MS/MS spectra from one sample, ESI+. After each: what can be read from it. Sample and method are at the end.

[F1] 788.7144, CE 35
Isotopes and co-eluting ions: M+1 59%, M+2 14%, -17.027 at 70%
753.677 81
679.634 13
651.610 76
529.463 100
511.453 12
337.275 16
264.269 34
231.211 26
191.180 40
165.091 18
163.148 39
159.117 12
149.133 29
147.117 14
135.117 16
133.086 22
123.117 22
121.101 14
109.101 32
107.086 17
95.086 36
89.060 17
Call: Ion formula probably C50H94NO5+. Confidence 0.90. RT = 11.6 min.
Assigned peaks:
95.086: C7H11+
107.086: C8H11+
109.101: C8H13+
121.101: C9H13+
123.117: C9H15+
135.117: C10H15+
147.117: C11H15+
149.133: C11H17+
159.117: C12H15+
163.148: C12H19+
165.091: C10H13O2+
191.180: C14H23+
231.211: C17H27+
264.269: C18H34N+
337.275: C21H37O3+
529.463: C35H61O3+
753.677: C50H89O4+

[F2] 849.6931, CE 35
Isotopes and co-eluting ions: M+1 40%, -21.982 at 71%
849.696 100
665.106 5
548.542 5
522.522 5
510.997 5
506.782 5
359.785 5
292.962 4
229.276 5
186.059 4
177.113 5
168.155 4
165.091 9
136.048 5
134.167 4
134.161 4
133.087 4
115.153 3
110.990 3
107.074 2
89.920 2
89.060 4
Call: Ion formula probably C53H94NaO6+. This scan alone may not settle the call. RT = 11.6 min

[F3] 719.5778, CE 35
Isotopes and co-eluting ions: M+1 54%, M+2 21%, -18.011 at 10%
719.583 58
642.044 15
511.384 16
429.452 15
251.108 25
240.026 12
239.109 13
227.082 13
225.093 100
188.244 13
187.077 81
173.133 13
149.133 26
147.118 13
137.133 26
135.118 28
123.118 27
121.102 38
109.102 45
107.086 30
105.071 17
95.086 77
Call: By mass alone: 123.118 C9H15+, 107.086 C8H11+. No formula scored well. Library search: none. RT = 11.6 min

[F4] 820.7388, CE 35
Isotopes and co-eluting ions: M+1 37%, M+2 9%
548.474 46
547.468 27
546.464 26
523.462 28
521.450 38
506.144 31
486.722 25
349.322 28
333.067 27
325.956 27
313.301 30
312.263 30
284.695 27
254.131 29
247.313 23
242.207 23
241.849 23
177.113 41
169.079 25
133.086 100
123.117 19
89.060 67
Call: Ion formula probably C51H98NO6+. This scan alone may not settle the call. RT = 11.6 min

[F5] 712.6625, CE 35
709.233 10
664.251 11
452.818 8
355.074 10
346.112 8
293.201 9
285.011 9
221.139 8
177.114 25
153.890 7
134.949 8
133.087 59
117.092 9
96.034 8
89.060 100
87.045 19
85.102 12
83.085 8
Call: By mass alone: 117.092 C6H13O2+, 87.045 C4H7O2+, 83.085 C6H11+. No formula scored well. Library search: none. The spectrum may be mixed. RT = 11.6 min

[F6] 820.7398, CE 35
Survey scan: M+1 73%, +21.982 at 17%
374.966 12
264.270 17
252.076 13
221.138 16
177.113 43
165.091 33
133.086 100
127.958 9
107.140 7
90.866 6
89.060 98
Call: Ion formula probably C51H98NO6+. RT = 11.6 min.
Assigned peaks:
165.091: C10H13O2+

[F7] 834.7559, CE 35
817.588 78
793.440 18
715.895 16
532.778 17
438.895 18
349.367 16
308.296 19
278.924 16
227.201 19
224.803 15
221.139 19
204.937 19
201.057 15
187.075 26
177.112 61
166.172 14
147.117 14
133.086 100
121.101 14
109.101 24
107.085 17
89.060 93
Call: Ion formula probably C52H100NO6+. The spectrum may be mixed. RT = 11.6 min.
Assigned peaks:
107.085: C8H11+
109.101: C8H13+
121.101: C9H13+
147.117: C11H15+
187.075: C12H11O2+
227.201: C14H27O2+
308.296: C20H38NO+

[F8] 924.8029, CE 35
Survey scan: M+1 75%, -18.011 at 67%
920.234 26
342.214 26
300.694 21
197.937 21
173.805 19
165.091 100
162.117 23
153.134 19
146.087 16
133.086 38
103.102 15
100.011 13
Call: Ion formula probably C59H106NO6+. Much of the strong signal is not assigned to this ion. RT = 11.6 min

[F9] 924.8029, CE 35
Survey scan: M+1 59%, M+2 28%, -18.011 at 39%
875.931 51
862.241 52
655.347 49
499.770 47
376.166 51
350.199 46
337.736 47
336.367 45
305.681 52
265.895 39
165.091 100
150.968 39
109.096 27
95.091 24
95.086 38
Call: Ion formula probably C59H106NO6+. RT = 11.6 min

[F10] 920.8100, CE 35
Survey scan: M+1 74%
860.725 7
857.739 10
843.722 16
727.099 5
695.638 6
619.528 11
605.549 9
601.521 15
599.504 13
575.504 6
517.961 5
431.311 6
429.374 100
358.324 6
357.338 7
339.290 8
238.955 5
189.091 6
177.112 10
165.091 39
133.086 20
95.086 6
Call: Ion formula probably C60H106NO5+. Another ion of the same compound would help confirm this. Confidence 0.65. RT = 11.6 min.
Assigned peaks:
95.086: C7H11+
165.091: C10H13O2+
189.091: C12H13O2+
339.290: C21H39O3+
429.374: C29H49O2+
575.504: C37H67O4+
599.504: C39H67O4+
601.521: C39H69O4+
619.528: C39H71O5+
843.722: C57H95O4+
857.739: C58H97O4+

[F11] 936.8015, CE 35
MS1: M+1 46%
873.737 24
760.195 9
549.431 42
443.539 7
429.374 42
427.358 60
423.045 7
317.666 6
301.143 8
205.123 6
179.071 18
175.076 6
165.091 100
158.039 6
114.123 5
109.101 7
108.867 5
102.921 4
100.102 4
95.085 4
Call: By mass alone: 165.091 C10H13O2+, 109.101 C8H13+. No formula scored well. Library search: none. RT = 11.6 min

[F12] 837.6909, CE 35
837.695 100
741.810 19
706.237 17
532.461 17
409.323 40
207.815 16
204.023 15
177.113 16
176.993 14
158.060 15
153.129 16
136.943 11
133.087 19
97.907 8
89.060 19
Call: By mass alone: 89.060 C4H9O2+. Possible markers: 89.060 (polyethylene glycol unit). No formula scored well. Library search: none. RT = 11.7 min

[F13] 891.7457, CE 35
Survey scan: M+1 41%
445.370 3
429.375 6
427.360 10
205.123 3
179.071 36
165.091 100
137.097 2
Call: Ion formula probably C56H100NaO6+. Another ion of the same compound would help confirm this. Confidence 0.80. RT = 11.7 min.
Assigned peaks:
165.091: C10H13O2+
179.071: C10H11O3+

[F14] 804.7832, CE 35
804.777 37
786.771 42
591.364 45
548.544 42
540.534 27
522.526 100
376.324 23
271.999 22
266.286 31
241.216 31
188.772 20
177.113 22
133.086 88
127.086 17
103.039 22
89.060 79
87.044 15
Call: Ion formula probably C52H102NO4+. This scan alone may not settle the call. Confidence 0.74. RT = 11.7 min.
Assigned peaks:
87.044: C4H7O2+
103.039: C4H7O3+
241.216: C15H29O2+
522.526: C34H68NO2+
540.534: C34H70NO3+
786.771: C52H100NO3+
804.777: C52H102NO4+ precursor

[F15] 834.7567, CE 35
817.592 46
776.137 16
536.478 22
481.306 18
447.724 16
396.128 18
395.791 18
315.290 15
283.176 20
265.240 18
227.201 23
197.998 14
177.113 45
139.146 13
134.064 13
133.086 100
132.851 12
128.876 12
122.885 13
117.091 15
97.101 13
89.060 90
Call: Ion formula probably C52H100NO6+. The spectrum may be mixed. RT = 11.7 min.
Assigned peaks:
97.101: C7H13+
117.091: C6H13O2+
227.201: C14H27O2+
315.290: C19H39O3+

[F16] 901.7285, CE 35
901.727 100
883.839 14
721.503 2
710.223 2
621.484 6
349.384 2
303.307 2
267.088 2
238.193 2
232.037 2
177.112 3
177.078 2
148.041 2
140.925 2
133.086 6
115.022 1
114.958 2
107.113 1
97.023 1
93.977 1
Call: Ion formula C57H98NaO6+; adduct and structure open. This scan alone may not settle the call. The spectrum may be mixed. RT = 11.7 min

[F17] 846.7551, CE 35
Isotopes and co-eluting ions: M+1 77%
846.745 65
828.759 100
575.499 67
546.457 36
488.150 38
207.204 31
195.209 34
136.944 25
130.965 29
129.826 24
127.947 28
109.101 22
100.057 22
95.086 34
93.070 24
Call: Ion formula probably C53H100NO6+. This scan alone may not settle the call. Much of the strong signal is not assigned to this ion. RT = 11.7 min

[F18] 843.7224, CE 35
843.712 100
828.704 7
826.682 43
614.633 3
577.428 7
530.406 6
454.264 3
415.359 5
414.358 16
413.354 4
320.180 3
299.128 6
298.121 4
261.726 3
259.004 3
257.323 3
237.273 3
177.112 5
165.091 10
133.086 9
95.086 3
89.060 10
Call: By mass alone: 95.086 C7H11+, 89.060 C4H9O2+. Possible markers: 89.060 (polyethylene glycol unit). No formula scored well. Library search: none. The spectrum may be mixed. RT = 11.7 min

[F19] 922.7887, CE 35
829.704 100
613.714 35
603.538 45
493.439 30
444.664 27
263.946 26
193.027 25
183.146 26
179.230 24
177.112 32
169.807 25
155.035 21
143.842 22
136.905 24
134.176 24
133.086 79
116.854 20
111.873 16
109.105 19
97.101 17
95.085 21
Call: By mass alone: 97.101 C7H13+, 95.085 C7H11+. No formula scored well. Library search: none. RT = 11.7 min

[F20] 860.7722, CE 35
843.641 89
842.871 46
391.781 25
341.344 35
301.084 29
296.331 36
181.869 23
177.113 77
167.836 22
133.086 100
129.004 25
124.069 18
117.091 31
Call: Ion formula probably C54H102NO6+. The spectrum may be mixed. RT = 11.7 min

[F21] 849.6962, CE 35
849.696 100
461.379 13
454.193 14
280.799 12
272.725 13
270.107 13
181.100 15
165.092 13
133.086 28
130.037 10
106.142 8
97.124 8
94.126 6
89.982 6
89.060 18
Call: Ion C53H94NaO6+, likely [M+Na]+ of C53H94O6; structure open. This scan alone may not settle the call. Confidence 0.71. RT = 11.7 min.
Assigned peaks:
165.092: C10H13O2+
461.379: C33H49O+
849.696: C53H94NaO6+ precursor

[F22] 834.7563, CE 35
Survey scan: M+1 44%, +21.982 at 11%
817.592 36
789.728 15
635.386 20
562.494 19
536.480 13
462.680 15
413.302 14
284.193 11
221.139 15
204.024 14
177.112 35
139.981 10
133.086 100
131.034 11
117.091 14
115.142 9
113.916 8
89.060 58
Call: Ion formula probably C52H100NO6+. RT = 11.7 min.
Assigned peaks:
117.091: C6H13O2+
131.034: C5H7O4+

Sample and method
Organism: Homo sapiens
MS platform: Obitrap ID-X Tribrid
Method: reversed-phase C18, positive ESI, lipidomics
Decomposition stage: Skeletonised
Material: tibial bone
Time: 219 days post-mortem
Clinical group: deceased body donor
Project: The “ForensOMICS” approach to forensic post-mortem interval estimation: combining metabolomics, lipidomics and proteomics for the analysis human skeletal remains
